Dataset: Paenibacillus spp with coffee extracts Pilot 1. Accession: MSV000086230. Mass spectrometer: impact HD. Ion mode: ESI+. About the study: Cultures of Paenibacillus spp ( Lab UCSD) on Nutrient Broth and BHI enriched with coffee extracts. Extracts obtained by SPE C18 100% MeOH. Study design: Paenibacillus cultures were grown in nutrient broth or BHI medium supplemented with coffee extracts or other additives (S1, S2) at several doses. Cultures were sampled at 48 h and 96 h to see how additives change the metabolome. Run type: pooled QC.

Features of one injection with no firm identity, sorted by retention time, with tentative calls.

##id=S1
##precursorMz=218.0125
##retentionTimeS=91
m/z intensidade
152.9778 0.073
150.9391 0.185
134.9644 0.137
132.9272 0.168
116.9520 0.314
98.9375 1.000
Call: Likely inorganic or metal-containing ion.

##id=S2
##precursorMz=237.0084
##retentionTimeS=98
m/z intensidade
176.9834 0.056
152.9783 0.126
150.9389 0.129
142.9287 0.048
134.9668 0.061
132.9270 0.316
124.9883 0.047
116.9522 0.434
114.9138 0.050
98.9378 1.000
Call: Likely inorganic or metal-containing ion.

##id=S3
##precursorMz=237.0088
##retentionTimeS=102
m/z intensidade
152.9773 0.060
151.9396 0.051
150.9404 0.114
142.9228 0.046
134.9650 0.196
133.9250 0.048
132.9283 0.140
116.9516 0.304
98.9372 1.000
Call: Likely inorganic or metal-containing ion.

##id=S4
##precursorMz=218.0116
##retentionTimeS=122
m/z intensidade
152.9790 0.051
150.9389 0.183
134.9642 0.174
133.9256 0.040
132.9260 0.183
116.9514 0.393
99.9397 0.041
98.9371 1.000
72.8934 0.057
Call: Likely inorganic or metal-containing ion.

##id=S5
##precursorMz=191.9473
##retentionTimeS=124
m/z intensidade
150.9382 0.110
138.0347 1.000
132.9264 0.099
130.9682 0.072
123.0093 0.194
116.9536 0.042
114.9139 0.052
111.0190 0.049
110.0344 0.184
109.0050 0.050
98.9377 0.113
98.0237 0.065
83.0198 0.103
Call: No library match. No confident formula.

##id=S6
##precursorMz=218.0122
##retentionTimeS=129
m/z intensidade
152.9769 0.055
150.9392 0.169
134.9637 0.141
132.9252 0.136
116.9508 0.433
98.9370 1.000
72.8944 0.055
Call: Likely inorganic or metal-containing ion.

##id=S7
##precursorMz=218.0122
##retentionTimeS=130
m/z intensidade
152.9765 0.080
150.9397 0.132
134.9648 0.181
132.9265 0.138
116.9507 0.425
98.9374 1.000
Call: Likely inorganic or metal-containing ion.

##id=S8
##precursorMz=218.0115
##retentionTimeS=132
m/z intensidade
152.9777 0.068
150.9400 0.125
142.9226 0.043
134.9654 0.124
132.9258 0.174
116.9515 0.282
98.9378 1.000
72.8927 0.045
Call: Likely inorganic or metal-containing ion.
